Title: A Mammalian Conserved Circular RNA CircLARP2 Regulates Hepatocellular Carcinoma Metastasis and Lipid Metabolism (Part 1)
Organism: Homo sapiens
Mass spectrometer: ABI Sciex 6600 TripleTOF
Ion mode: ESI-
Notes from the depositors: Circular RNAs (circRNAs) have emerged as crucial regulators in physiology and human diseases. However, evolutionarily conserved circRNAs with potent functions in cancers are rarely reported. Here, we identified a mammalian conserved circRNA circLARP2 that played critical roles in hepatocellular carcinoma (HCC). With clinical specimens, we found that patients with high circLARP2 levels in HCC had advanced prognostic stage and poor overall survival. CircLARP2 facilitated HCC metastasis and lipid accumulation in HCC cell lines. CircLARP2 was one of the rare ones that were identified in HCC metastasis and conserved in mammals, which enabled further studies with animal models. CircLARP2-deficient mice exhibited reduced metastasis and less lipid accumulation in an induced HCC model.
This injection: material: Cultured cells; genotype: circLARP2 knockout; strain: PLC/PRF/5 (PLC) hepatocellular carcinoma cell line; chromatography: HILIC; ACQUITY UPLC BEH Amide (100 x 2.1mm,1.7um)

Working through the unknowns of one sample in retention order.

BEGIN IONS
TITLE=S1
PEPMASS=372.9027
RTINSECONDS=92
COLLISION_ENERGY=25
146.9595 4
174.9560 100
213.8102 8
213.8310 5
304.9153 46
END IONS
Likely inorganic or metal-containing ion. Estimated probability 0.80.

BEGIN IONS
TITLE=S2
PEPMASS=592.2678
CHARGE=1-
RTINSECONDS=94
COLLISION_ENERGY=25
174.9556 6
196.0383 28
213.7991 11
213.8202 11
214.0498 9
229.1969 9 C17H25-
279.2337 100 C18H31O2-
283.2443 42 C21H31-
304.9154 7
327.2343 80 C22H31O2-
388.2550 9
524.2812 99 C27H43NO7P-
532.3040 36
592.2594 6
END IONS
A weak lead: LPE 22:6, C27H44NO7P, [M-H+HCOONa]-. Another ion of the same compound would help confirm this. Estimated probability 0.56.

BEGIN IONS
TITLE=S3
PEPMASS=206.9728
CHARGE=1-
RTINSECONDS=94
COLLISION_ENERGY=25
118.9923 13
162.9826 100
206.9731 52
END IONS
Likely inorganic or metal-containing ion. This scan alone may not settle the call. Estimated probability 0.78.

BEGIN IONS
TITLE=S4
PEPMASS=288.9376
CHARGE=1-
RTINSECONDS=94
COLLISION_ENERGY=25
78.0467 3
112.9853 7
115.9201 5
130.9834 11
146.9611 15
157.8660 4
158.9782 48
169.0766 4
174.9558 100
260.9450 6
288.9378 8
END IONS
Likely inorganic or metal-containing ion. Estimated probability 0.80.

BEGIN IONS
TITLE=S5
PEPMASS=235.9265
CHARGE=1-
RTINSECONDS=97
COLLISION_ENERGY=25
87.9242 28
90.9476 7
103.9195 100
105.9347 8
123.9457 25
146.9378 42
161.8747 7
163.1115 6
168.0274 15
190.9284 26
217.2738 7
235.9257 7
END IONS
Likely inorganic or metal-containing ion. Estimated probability 0.80.

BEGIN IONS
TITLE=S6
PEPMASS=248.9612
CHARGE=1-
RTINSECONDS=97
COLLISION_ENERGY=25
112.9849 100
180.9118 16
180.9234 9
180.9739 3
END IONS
Ion formula C10H2O6P-; adduct and structure open. May be an in-source fragment. The spectrum may be mixed.

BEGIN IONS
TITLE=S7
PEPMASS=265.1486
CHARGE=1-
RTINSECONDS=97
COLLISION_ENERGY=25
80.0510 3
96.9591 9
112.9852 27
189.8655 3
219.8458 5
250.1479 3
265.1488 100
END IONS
Tentative composition C12H25O4S-.

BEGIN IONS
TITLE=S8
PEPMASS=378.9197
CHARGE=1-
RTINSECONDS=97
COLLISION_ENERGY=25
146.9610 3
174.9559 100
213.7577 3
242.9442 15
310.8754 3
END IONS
Likely inorganic or metal-containing ion. Estimated probability 0.80.

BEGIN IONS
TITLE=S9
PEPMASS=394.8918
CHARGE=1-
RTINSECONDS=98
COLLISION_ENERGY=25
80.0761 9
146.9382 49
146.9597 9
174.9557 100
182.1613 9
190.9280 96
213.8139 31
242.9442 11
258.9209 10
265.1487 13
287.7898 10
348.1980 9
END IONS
Likely inorganic or metal-containing ion. Estimated probability 0.80.

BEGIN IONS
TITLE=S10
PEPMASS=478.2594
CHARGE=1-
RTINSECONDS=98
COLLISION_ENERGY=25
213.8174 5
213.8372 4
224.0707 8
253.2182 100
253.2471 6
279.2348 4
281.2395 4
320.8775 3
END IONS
Candidate ion formulas, none certain: C22H41NO8P- (score 0.59, explains 55%). The first would be C22H42NO8P as [M-H]-. Under C22H41NO8P-: assigned ions: 253.2182 C16H29O2-, 224.0707 C7H15NO5P-. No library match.

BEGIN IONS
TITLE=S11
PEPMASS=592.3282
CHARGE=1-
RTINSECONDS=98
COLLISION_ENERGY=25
141.0676 9
174.9566 18
200.9223 9
217.1023 11 C17H13-
224.8540 9
279.2345 100 C18H31O2-
304.9173 11
327.2339 18
388.8871 10
524.2795 15 C27H43NO7P-
532.3109 29
END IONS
Probably PE 22:2, C27H50NO8P, as [M+HCOO]-. Estimated probability 0.74.

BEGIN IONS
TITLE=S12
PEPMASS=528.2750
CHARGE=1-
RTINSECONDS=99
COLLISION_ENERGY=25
140.0113 10 C2H7NO4P-
196.0384 6 C5H11NO5P-
242.0438 10 C6H13NO7P-
259.2438 8 C19H31-
303.2340 100 C20H31O2-
331.2566 3
528.2771 8 precursor
END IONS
C26H43NO8P-; most likely C26H44NO8P as [M-H]-. No structure assigned. Class: Glycerophospholipids. Estimated probability 0.86.
Possible structures for C26H44NO8P [M-H]- (probability): CCCCCC=CCC=CCC=CCC=CCCCC(=O)OC(COC=O)COP(=O)(O)OCCN (in silico), p=0.12 | CCCCCC=CCC=CCC=CCC=CCCCC(=O)OCC(COP(=O)(O)OCCN)OC=O (in silico), p=0.06 | other, p=0.82

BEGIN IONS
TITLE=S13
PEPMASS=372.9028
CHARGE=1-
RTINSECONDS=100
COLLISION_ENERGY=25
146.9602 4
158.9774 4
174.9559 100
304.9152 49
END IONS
Likely inorganic or metal-containing ion. Estimated probability 0.80.

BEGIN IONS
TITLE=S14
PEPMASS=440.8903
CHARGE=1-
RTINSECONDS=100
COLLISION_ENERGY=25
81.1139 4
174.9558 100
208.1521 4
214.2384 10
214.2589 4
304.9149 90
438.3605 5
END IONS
Likely inorganic or metal-containing ion. Estimated probability 0.65.

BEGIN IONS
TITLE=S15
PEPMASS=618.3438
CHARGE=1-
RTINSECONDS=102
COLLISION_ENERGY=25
278.9163 30
297.7301 9
305.2493 100 C20H33O2-
558.3214 25 C28H49NO8P-
END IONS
Probably PE 24:3, C29H52NO8P, as [M+HCOO]-. Estimated probability 0.82.

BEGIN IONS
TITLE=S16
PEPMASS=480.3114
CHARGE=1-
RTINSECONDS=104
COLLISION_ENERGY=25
255.2337 100 C16H31O2-
480.3113 8 precursor
END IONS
C23H47NO7P-; most likely C23H48NO7P as [M-H]-. No structure assigned. Class: Glycerophospholipids. Estimated probability 0.98.
Possible structures for C23H48NO7P [M-H]- (probability): CCCCCCCCCCCCCCCC(=O)OCC(O)COP(=O)(O)OCCN(C)C, p=0.30 | other, p=0.70

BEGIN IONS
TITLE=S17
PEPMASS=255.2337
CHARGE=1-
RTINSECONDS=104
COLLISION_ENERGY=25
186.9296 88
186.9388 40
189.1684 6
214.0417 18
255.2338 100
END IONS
Tentative composition C16H31O2-. Some main peaks are unassigned, so the spectrum may be mixed. The spectrum may be mixed.

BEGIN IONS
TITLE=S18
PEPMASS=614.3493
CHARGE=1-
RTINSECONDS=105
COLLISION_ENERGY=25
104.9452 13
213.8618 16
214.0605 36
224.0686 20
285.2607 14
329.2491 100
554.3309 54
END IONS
Tentative composition C31H53NO9P-. This scan alone may not settle the call.

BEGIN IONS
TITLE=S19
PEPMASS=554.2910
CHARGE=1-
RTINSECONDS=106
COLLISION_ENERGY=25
78.9582 6
140.0107 10
174.9560 7
196.0378 7 C5H11NO5P-
213.9299 15
242.0446 14 C6H13NO7P-
285.2596 28 C21H33-
294.7589 4
329.2496 100 C22H33O2-
347.3709 4
424.3755 4
554.2961 10 precursor
END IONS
Tentative composition C28H45NO8P-.

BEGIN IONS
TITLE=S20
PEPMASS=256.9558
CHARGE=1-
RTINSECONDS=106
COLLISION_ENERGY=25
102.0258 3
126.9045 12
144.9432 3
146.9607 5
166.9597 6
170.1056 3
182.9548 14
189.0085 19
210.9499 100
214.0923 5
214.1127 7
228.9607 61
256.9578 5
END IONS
Likely inorganic or metal-containing ion. Estimated probability 0.80.

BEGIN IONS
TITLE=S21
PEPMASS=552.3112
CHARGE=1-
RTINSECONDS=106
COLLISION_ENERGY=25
112.9848 7
196.0385 15
214.1764 9
214.1961 11
224.0695 12
267.2341 100 C17H31O2-
280.9185 9
311.2763 19 C23H35-
327.2352 10
355.2658 86 C24H35O2-
492.3091 50
552.3115 24 precursor
END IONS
A weak lead: LPE 22:3, C27H50NO7P, [M+Na-2H]-. Another ion of the same compound would help confirm this. Estimated probability 0.61. The spectrum may be mixed.

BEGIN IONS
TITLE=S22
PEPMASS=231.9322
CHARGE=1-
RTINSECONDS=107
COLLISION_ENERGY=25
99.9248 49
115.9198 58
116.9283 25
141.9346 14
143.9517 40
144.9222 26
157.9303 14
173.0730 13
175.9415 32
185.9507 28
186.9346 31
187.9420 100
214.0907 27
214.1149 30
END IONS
Likely inorganic or metal-containing ion. Estimated probability 0.80.

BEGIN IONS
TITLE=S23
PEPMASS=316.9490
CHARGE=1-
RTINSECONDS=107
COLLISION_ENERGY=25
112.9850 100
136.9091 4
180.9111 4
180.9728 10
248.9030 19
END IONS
Likely inorganic or metal-containing ion. Estimated probability 0.80.

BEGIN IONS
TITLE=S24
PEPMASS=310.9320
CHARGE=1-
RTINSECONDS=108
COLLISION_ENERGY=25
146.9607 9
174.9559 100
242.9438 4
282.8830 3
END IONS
Likely inorganic or metal-containing ion. Estimated probability 0.80.

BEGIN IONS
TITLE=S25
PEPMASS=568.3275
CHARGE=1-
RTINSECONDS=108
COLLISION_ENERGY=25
168.0428 7 C4H11NO4P-
255.2336 100 C16H31O2-
270.0768 6
281.2490 14 C18H33O2-
282.2527 17
283.2558 19
508.3089 34
END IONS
Tentative composition C26H51NO10P-. Another ion of the same compound would help confirm this. Estimated probability 0.76.

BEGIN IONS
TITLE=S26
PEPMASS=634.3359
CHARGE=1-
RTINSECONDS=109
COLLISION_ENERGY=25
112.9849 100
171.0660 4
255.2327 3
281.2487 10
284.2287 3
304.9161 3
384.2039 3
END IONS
Tentative composition C28H54NNaO11P-. Another ion of the same compound would help confirm this.

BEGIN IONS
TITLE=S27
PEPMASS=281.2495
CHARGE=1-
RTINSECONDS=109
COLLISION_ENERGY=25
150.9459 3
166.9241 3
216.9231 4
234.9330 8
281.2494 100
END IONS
Tentative composition C18H33O2-.

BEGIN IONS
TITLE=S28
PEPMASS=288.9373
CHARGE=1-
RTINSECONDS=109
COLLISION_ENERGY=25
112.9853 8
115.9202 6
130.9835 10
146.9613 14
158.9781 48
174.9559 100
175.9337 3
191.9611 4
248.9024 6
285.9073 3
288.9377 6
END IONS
Likely inorganic or metal-containing ion. Estimated probability 0.80.

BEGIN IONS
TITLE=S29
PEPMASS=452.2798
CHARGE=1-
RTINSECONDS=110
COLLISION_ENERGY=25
255.2338 100 C16H31O2-
452.2741 11
END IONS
A weak lead: LPE 16:0, C21H44NO7P, [M-H]-. Estimated probability 0.60.
